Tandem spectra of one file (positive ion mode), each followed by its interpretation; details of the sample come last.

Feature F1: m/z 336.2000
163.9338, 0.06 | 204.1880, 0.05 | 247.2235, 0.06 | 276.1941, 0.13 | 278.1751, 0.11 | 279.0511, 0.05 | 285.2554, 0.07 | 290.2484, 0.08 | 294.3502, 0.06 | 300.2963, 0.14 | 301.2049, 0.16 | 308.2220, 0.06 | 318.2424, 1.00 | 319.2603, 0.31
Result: Tentative composition C15H30NO7+. This ion alone may not settle the call. It comes off at 11.4 min.

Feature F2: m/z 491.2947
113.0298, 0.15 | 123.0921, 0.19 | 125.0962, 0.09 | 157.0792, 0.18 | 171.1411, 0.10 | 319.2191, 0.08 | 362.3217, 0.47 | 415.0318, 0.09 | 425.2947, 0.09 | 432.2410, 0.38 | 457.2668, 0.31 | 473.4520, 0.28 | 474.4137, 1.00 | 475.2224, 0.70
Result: Low-mass fragments fit 123.0921 C7H11N2+. No formula scored well. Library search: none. It comes off at 10.8 min.

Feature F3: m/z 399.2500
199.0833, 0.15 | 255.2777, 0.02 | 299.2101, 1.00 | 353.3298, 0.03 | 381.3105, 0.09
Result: Ion formula C18H40O7P+; adduct and structure open. This scan alone may not settle the call. Much of the strong signal is not assigned to this ion. It comes off at 10.7 min.

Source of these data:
MS platform: LTQ Velos ETD
Method: LC-MS/MS lipidomics, positive mode
Run type: blank
Project: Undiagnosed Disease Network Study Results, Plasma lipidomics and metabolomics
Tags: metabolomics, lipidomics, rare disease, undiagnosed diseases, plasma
